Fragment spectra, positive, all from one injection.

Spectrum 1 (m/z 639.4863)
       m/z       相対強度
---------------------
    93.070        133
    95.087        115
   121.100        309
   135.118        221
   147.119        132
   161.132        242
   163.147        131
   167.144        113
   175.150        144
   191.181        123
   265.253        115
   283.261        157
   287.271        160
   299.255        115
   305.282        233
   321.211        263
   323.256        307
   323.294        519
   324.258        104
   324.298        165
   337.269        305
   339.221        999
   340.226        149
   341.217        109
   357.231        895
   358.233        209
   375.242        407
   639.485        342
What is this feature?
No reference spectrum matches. No formula scored well. Fragments with one fitting formula: 167.144 C11H19O+, 135.118 C10H15+, 93.070 C7H9+. It comes off at 10.6 min.

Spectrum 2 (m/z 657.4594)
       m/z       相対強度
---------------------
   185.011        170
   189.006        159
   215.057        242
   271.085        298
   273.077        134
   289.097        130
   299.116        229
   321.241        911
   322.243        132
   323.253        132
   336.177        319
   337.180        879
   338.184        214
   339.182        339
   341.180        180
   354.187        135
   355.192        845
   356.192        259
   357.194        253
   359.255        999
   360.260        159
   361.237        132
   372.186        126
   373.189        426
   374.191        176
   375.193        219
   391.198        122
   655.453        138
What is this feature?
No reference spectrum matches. Tentative formulas, best first: C35H66N2O7P+ 0.14. It comes off at 10.6 min.

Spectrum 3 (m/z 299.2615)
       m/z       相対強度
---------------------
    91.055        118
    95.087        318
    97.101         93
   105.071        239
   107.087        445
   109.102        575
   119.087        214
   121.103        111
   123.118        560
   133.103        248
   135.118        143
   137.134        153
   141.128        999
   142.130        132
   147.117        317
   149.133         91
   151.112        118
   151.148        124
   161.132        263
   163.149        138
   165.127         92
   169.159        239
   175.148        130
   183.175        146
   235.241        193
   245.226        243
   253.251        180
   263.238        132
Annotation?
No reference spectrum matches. No formula scored well. Fragments with one fitting formula: 97.101 C7H13+, 95.087 C7H11+, 91.055 C7H7+. It comes off at 10.7 min.

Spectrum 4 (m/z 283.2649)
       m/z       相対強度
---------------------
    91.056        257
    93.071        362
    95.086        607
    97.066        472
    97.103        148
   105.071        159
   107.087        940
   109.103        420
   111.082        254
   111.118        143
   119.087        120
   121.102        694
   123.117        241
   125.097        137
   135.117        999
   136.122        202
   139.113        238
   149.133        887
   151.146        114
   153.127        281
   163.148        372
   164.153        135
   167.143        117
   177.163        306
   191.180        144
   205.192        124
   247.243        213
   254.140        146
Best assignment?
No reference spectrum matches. Tentative formulas, best first: C18H35O2+ 0.73. Top candidate: [M+H]+ of C18H34O2. Under C18H35O2+: peaks explained: 247.243 C18H31+, 167.143 C11H19O+, 153.127 C10H17O+, 149.133 C11H17+, 139.113 C9H15O+, 135.117 C10H15+, 125.097 C8H13O+, 123.117 C9H15+, 121.102 C9H13+, 107.087 C8H11+, 105.071 C8H9+, 97.066 C6H9O+, 95.086 C7H11+, 93.071 C7H9+. It comes off at 10.7 min.

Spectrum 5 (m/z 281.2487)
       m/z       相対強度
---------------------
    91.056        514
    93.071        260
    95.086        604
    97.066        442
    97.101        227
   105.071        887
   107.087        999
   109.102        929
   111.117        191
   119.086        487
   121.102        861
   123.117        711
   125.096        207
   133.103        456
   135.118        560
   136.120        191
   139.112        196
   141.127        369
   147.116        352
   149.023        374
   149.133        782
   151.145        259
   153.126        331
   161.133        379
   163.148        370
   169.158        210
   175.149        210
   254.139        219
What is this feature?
Ion formula C18H33O2+; adduct and structure open. This scan alone may not settle the call. It comes off at 10.7 min.

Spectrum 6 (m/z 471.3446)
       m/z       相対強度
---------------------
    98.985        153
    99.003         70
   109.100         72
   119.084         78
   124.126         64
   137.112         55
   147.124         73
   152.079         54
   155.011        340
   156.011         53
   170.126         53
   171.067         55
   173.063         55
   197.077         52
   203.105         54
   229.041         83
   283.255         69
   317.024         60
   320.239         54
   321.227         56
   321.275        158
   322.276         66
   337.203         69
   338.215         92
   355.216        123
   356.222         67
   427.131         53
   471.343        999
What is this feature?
Ion formula probably C28H48NaO4+. This ion alone may not settle the call. It comes off at 10.9 min.

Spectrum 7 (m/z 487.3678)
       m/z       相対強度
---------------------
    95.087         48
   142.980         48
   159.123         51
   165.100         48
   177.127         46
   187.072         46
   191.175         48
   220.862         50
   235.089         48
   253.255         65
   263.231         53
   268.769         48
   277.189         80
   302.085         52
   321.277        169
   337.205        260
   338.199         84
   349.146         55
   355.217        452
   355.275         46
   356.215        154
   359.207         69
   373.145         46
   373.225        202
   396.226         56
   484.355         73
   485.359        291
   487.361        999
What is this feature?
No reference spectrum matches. No formula scored well. Fragments with one fitting formula: 95.087 C7H11+. It comes off at 10.9 min.

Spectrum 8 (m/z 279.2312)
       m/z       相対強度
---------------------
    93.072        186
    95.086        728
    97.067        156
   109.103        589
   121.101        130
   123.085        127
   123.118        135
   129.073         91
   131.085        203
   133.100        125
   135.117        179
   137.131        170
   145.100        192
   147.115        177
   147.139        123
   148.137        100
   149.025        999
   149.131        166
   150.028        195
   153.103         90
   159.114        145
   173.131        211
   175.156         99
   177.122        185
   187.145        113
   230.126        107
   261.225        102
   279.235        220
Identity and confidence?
Ion formula C18H31O2+; adduct and structure open. Some main peaks are unassigned, so the spectrum may be mixed. It comes off at 11.2 min.

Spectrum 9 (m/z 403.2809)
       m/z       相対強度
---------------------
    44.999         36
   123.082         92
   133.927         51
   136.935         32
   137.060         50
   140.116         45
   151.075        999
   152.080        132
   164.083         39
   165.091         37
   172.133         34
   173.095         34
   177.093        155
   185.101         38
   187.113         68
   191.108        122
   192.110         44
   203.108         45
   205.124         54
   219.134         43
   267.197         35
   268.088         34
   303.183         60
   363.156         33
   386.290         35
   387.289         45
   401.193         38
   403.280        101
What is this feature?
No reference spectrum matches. Tentative formulas, best first: C20H39N2O6+ 0.15. Fragments with one fitting formula: 123.082 C8H11O+. It comes off at 11.3 min.

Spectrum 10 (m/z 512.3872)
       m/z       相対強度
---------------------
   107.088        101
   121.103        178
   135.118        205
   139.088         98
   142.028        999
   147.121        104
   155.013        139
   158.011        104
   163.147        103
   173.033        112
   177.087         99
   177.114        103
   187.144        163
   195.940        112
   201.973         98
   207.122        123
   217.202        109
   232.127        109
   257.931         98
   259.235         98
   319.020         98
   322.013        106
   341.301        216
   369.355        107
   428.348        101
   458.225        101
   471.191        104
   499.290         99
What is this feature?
Ion formula probably C29H55NO4P+. This scan alone may not settle the call. It comes off at 11.4 min.

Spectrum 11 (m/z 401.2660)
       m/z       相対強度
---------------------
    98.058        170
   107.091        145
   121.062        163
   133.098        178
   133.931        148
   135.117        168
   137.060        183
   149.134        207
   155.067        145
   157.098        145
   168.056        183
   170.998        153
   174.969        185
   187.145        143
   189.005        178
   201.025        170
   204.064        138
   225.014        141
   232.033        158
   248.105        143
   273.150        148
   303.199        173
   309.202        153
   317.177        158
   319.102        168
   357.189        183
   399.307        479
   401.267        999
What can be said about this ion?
Ion formula probably C23H38NaO4+. This ion alone may not settle the call. Some main peaks are unassigned, so the spectrum may be mixed. It comes off at 11.5 min.

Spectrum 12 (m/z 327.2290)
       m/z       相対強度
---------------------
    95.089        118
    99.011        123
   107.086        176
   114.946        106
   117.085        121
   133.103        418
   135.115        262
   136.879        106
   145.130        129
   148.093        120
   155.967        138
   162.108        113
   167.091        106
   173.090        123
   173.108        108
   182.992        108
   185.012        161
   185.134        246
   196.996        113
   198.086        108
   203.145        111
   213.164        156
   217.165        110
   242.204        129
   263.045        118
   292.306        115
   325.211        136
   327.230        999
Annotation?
Ion formula probably C20H32NaO2+. Some main peaks are unassigned, so the spectrum may be mixed. It comes off at 11.7 min.

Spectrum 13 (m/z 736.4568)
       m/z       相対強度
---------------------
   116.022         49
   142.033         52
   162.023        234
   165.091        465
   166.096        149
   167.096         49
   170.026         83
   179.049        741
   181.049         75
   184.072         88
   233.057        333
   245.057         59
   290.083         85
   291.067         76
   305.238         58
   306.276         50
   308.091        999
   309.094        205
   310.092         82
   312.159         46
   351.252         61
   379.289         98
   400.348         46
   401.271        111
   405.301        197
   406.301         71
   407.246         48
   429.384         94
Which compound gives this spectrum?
Ion C39H66N3O8S+, likely [M+H]+ of C39H65N3O8S; structure open. (p = 0.85). It comes off at 11.8 min.
Annotated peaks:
162.023: C5H8NO3S+
165.091: C10H13O2+
181.049: C9H9O4+
184.072: C7H10N3O3+
233.057: C11H9N2O4+
245.057: C12H9N2O4+
290.083: C18H12NO3+
306.276: C15H36N3O3+
310.092: C14H16NO7+
379.289: C20H43O4S+
406.301: C21H44NO4S+
429.384: C28H49N2O+

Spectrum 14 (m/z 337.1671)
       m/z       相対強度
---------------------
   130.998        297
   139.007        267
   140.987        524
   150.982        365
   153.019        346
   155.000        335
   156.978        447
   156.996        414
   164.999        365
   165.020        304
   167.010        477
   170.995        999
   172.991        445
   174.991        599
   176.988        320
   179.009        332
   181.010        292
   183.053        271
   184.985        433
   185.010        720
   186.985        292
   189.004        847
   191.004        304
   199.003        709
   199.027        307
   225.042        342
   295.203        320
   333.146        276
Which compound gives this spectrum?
Likely metal adduct ion. (p = 0.62). It comes off at 11.9 min.

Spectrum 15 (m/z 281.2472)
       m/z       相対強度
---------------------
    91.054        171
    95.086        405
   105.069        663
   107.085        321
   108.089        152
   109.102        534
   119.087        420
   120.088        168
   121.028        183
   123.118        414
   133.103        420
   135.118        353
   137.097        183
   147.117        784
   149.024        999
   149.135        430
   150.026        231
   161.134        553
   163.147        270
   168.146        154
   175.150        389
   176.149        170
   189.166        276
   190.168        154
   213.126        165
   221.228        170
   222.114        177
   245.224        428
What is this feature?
Ion formula C18H33O2+; adduct and structure open. This scan alone may not settle the call. Some main peaks are unassigned, so the spectrum may be mixed. It comes off at 11.9 min.

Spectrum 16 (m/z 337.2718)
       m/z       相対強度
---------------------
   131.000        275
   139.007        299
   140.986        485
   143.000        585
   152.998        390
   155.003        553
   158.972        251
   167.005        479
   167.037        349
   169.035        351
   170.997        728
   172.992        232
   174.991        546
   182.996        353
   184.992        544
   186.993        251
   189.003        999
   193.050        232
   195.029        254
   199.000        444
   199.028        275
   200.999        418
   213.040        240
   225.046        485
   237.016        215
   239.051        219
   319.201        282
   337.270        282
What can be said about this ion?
Ion formula C19H38NaO3+; adduct and structure open. This ion alone may not settle the call. Some main peaks are unassigned, so the spectrum may be mixed. It comes off at 12.0 min.

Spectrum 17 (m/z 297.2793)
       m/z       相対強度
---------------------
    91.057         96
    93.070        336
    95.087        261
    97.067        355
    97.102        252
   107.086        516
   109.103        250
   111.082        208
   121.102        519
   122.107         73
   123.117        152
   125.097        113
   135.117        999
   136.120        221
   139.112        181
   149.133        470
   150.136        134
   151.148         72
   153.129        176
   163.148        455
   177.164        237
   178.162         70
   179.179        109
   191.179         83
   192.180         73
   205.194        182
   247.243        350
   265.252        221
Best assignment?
A weak lead: FA 18:1 methyl ester, C19H36O2, [M+H]+. (p = 0.56). It comes off at 12.0 min.
Annotated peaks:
93.070: C7H9+
97.102: C7H13+
107.086: C8H11+ loss of C11H26O2
111.082: C7H11O+ loss of C12H26O
121.102: C9H13+ loss of C10H24O2
123.117: C9H15+ loss of C10H22O2
125.097: C8H13O+ loss of C11H24O
135.117: C10H15+ loss of C9H22O2
139.112: C9H15O+ loss of C10H22O
149.133: C11H17+ loss of C8H20O2
151.148: C11H19+ loss of C8H18O2
163.148: C12H19+ loss of C7H18O2
179.179: C13H23+ loss of C6H14O2
247.243: C18H31+ loss of CH6O2
265.252: C18H33O+ loss of CH4O

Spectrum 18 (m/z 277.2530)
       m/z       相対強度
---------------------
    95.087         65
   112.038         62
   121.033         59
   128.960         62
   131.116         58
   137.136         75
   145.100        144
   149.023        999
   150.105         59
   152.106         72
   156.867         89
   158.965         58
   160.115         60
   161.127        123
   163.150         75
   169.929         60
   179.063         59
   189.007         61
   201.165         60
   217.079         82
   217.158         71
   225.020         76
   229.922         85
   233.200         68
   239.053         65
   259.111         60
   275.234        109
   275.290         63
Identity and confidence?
Ion formula probably C19H33O+. Some main peaks are unassigned, so the spectrum may be mixed. It comes off at 12.1 min.

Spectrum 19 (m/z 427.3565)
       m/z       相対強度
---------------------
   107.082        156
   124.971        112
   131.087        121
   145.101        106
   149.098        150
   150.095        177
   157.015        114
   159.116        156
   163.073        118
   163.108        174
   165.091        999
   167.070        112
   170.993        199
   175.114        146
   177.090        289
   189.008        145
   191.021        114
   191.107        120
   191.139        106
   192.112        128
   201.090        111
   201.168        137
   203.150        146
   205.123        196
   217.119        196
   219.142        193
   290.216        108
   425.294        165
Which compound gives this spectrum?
Ion formula probably C29H47O2+. Some main peaks are unassigned, so the spectrum may be mixed. It comes off at 12.1 min.

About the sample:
Source: Homo sapiens
Acquired on: maXis
Study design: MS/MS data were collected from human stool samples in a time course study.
Material: stool
Method: maXis instrument, MS/MS
Data set: Human Stool Study from Human Stool
